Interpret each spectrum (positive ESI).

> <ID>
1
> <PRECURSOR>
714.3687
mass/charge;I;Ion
311.166;1000;
115.055;635;C9H7+
209.098;428;C15H13O+
293.156;403;
637.315;232;C40H45O7+ loss of C2H7NO2
312.171;211;
161.099;168;
265.160;151;C19H21O+
283.173;117;C12H27O7+
371.186;114;C22H27O5+
227.110;111;C8H19O7+
131.050;107;C9H7O+
638.315;95;C39H44NO7+ loss of C3H8O2
275.139;89;C20H19O+
294.160;86;
189.092;74;C12H13O2+
210.101;69;
116.059;68;
237.167;68;C11H25O5+
145.103;66;C11H13+
537.266;64;C35H37O5+
519.251;61;C35H35O4+
181.104;52;
249.119;50;
353.177;43;
269.155;42;C18H21O2+
247.150;40;
411.215;37;
393.205;36;
251.145;35;
175.076;35;
151.077;34;
195.121;33;
251.108;31;
579.280;30;
135.084;30;
END
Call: Tentative composition C42H52NO9+. (p = 0.84). Elutes at 12.2 min.

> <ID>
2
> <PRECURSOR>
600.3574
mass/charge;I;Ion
295.170;1000;C20H23O2+
313.181;336;
267.175;329;C19H23O+
277.159;297;C20H21O+
296.174;226;
355.191;216;C22H27O4+
151.113;212;C10H15O+
337.180;191;C22H25O3+
249.167;111;C12H25O5+
225.129;94;C16H17O+
253.123;94;C17H17O2+
239.109;92;C9H19O7+
314.185;81;
211.113;78;C15H15O+
278.162;76;
237.128;70;C17H17O+
327.197;65;
268.179;60;
227.107;59;C15H15O2+
161.060;54;C10H9O2+
159.084;48;
239.142;47;C17H19O+
175.076;44;C11H11O2+
356.197;42;
207.117;42;C16H15+
199.113;40;C14H15O+
338.184;39;
239.182;38;
171.084;38;
235.110;38;
253.158;34;
173.095;33;
250.167;33;
197.136;33;
201.096;32;
209.132;30;
END
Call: Likely formula C34H46O8 ([M+NH4]+, ion C34H50NO8+). This scan alone may not settle the call. (p = 0.92). Elutes at 12.5 min.

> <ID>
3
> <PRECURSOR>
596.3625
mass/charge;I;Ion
313.181;1000;C20H25O3+
295.171;958;
149.098;485;
211.115;459;C8H19O6+
267.174;307;C19H23O+
191.108;296;C12H15O2+
461.272;265;C30H37O4+
277.160;261;C20H21O+
314.185;245;
107.049;239;C7H7O+
296.175;227;
173.097;225;C12H13O+
83.049;203;C5H7O+
285.185;192;C19H25O2+
311.168;179;
163.114;156;
225.133;155;C9H21O6+
249.165;154;C19H21+
123.081;139;C8H11O+
107.088;134;
213.130;123;
159.081;120;C11H11O+
229.124;106;C15H17O2+
278.166;103;
135.116;96;C10H15+
161.097;93;C11H13O+
163.078;86;
121.103;78;
215.107;75;C14H15O2+
253.123;75;C17H17O2+
255.138;75;C17H19O2+
95.050;74;C6H7O+
189.128;73;C13H17O+
203.110;71;
199.114;70;
293.155;70;C20H21O2+
END
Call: Tentative composition C35H50NO7+. (p = 0.75). Elutes at 12.4 min.

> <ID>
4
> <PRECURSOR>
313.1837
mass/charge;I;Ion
313.181;1000;C20H25O3+ (precursor)
295.171;113;C20H23O2+ loss of H2O
211.110;65;C15H15O+
123.081;60;C8H11O+
267.172;53;C19H23O+ loss of CH2O2
145.105;45;
225.131;42;
147.082;38;
197.136;36;
195.118;36;C15H15+
253.135;34;
268.179;32;
207.117;31;C16H15+
145.066;31;C10H9O+
255.139;29;C17H19O2+ loss of C3H6O
191.108;29;C12H15O2+
296.177;29;
173.132;29;C13H17+
209.134;28;C16H17+
173.095;26;C12H13O+
217.121;25;C14H17O2+ loss of C6H8O
199.078;24;
105.068;22;C8H9+
123.043;22;C7H7O2+
155.083;22;
277.161;21;C20H21O+ loss of 2 H2O
171.081;21;C12H11O+
240.161;21;
159.088;21;
280.149;20;
286.185;20;
229.133;20;
193.121;19;C12H17O2+
185.102;19;
163.114;19;
109.102;18;C8H13+
END
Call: Tentative composition C20H25O3+. This scan alone may not settle the call. (p = 0.83). Elutes at 12.2 min.

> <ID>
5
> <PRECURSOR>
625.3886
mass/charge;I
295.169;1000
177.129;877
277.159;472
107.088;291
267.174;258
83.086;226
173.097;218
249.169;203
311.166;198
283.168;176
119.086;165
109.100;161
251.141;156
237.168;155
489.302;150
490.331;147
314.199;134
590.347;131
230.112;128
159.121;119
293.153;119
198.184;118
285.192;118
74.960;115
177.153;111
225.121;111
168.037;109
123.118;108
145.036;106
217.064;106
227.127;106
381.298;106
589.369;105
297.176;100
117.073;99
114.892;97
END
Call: Precursor loses H2O + NH3 to 590.347, 2 H2O to 589.369. Low-mass fragments fit 123.118 C9H15+, 83.086 C6H11+. Formula: undetermined. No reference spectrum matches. Elutes at 12.5 min.

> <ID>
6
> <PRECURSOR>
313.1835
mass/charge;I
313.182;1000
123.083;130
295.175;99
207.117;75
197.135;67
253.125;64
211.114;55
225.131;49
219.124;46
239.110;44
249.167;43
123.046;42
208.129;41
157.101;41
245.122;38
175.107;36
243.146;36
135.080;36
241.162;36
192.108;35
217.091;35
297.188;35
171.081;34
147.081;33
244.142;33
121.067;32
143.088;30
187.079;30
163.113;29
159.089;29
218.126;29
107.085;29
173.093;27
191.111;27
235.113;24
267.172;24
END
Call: Tentative composition C20H25O3+. This scan alone may not settle the call. Elutes at 12.2 min.

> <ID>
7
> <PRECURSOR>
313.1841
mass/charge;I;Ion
313.182;1000;C20H25O3+ (precursor)
295.171;180;C20H23O2+ loss of H2O
267.176;86;C19H23O+ loss of CH2O2
123.082;79;C8H11O+
225.130;78;
253.124;70;C17H17O2+ loss of C3H8O
207.119;68;
163.113;63;C11H15O+
217.124;53;C14H17O2+ loss of C6H8O
171.082;52;C12H11O+
191.110;49;
296.176;47;
197.135;46;
211.113;43;C15H15O+
121.068;42;
285.185;41;C19H25O2+ loss of CO
123.046;40;C7H7O2+
212.121;40;
173.101;39;
199.116;35;
249.165;33;C19H21+ loss of CH2O2 + H2O
277.163;32;
171.119;30;
217.094;30;
183.118;30;C14H15+
189.126;27;C13H17O+
161.097;27;C11H13O+
209.135;27;C16H17+
189.093;26;C12H13O2+
235.113;25;C17H15O+ loss of C3H10O2
107.087;25;C8H11+
135.082;23;
93.070;23;C7H9+
155.089;23;
159.083;23;
143.086;22;C11H11+
END
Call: Tentative composition C20H25O3+. (p = 0.74). Elutes at 12.5 min.

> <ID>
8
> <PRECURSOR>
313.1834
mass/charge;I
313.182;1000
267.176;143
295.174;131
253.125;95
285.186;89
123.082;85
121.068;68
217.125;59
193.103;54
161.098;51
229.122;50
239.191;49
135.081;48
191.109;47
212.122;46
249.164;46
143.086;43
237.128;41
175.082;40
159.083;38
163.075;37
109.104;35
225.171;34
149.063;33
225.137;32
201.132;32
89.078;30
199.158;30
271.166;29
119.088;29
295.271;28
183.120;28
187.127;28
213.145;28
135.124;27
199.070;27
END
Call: Tentative composition C20H25O3+. This scan alone may not settle the call. Elutes at 12.3 min.

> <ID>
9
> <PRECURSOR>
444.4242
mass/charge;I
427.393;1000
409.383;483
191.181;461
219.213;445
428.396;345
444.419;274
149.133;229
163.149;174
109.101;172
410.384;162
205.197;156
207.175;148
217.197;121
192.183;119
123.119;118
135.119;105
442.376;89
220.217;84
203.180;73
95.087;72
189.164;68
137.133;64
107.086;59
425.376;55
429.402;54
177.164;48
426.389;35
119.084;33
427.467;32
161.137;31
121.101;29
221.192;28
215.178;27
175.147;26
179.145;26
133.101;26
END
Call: Precursor loses H2O + NH3 to 409.383. Low-mass fragments fit 163.149 C12H19+, 149.133 C11H17+, 137.133 C10H17+, 95.087 C7H11+. Formula candidates: C30H54NO+ (score 0.24, explains 81%). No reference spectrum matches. Elutes at 12.6 min.

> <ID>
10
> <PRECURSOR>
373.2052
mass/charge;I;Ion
313.181;1000;C20H25O3+ loss of C2H4O2
295.172;406;C20H23O2+ loss of C2H6O3
217.125;325;
314.184;235;
296.174;113;
199.113;99;C14H15O+
267.176;76;C19H23O+
355.188;72;C22H27O4+ loss of H2O
123.081;69;C8H11O+
225.129;68;C16H17O+
133.102;66;C10H13+
123.046;65;
253.124;60;C17H17O2+
218.129;57;
149.098;55;C10H13O+
207.119;51;
189.130;50;
277.161;49;C20H21O+ loss of C2H8O4
173.134;44;C13H17+
171.119;41;
107.086;38;
135.081;38;
373.202;37;C22H29O5+ (precursor)
163.113;37;
177.092;35;
191.144;34;
159.118;33;
211.113;31;
151.079;31;
285.186;30;
255.141;29;
159.084;28;
143.087;27;
200.119;27;
145.101;27;
209.135;26;
END
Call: Likely formula C22H28O5 ([M+H]+, ion C22H29O5+). (p = 0.71). Elutes at 12.5 min.

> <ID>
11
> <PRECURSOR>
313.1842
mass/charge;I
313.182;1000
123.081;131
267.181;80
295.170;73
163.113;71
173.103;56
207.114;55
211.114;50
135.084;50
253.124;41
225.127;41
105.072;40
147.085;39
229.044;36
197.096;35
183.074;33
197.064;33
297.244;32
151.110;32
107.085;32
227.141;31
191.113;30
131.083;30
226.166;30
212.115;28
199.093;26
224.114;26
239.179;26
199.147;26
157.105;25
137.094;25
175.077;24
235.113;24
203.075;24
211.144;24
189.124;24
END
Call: Precursor loses CH2O2 to 267.181. Formula: undetermined. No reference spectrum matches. Elutes at 12.3 min.

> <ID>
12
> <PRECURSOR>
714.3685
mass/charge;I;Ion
311.165;1000;C20H23O3+
115.055;635;C9H7+
209.098;459;C15H13O+
293.155;405;
637.316;271;C40H45O7+ loss of C2H7NO2
312.169;265;
265.162;205;C12H25O6+
283.169;205;C19H23O2+
161.098;178;
227.107;152;C15H15O2+
275.146;106;C13H23O6+
638.320;86;
371.186;79;C22H27O5+
247.148;77;C19H19+
189.093;76;
116.057;75;
145.104;69;
131.051;69;
519.251;66;C35H35O4+
181.105;62;C7H17O5+
294.156;61;
353.173;59;C22H25O4+
393.201;54;C25H29O4+
251.145;52;C18H19O+
210.103;50;
237.163;49;C18H21+
195.118;48;C15H15+
83.049;46;C5H7O+
537.267;45;C35H37O5+
233.129;43;C18H17+
249.115;42;
639.320;41;
223.114;40;
175.077;38;
209.131;37;
91.056;37;
END
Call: Likely formula C42H48O9 ([M+NH4]+, ion C42H52NO9+). (p = 0.84). Elutes at 12.2 min.

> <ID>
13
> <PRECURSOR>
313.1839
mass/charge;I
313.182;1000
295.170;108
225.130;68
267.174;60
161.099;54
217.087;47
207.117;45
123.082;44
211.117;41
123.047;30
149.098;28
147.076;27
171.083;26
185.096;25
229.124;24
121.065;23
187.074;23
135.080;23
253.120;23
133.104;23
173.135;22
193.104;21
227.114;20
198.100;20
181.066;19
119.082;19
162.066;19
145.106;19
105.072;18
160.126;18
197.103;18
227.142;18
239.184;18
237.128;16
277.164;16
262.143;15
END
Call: Precursor loses 2 H2O to 277.164, C2H2O3 to 239.184. Formula: undetermined. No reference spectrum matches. Elutes at 12.2 min.

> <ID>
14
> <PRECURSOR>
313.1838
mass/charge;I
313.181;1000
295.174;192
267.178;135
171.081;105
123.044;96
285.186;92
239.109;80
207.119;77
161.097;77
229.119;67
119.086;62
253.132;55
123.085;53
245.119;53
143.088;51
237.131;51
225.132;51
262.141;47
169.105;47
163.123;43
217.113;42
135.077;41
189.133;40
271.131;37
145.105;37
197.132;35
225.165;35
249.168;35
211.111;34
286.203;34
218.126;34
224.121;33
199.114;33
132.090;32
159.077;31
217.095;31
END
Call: Precursor loses H2O to 295.174, CO to 285.186, CH2O2 to 267.178, C5H8 to 245.119. Formula candidates: C17H29O3S+ (score 0.41, explains 74%); C12H26N4NaO4+ (score 0.10, explains 91%). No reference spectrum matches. Elutes at 12.4 min.

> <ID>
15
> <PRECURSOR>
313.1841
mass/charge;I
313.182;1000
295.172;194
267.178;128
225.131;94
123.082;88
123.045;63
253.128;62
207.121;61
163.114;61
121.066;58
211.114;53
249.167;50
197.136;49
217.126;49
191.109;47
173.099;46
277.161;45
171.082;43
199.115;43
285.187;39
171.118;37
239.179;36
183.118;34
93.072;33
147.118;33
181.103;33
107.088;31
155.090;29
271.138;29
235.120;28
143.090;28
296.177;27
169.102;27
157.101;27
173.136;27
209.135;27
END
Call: Precursor loses H2O to 295.172, 2 H2O to 277.161, CH2O2 to 267.178, CH2O2 + H2O to 249.167. Formula candidates: C17H29O3S+ (score 0.82, explains 100%). Assuming C17H29O3S+: fragment formulas: 295.172 C17H27O2S+, 285.187 C16H29O2S+, 277.161 C17H25OS+, 271.138 C14H23O3S+, 267.178 C16H27OS+, 253.128 C14H21O2S+, 249.167 C16H25S+, 225.131 C13H21OS+, 217.126 C11H21O2S+, 211.114 C12H19OS+, 209.135 C13H21S+, 207.121 C13H19S+, 199.115 C11H19OS+, 197.136 C12H21S+, 191.109 C9H19O2S+, 181.103 C11H17S+, 173.136 C10H21S+, 173.099 C9H17OS+, 171.118 C13H15+, 169.102 C13H13+, 163.114 C8H19OS+, 157.101 C12H13+, 155.090 C9H15S+, 143.090 C8H15S+, 123.082 C8H11O+. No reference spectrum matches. Elutes at 12.5 min.

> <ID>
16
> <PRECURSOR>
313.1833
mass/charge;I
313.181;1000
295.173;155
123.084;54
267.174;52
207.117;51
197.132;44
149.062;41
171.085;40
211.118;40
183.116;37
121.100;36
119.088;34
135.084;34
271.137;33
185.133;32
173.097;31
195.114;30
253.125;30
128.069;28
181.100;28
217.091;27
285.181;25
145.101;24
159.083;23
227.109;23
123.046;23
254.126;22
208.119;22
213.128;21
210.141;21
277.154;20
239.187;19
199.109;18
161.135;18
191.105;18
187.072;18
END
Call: Composition C20H25O3+; not identified further. This scan alone may not settle the call. Elutes at 12.2 min.

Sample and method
MS platform: Maxis II q-TOF
Preparation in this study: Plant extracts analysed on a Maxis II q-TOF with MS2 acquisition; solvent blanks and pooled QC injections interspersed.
This injection: run type: pooled QC
Data set: Various plant parts
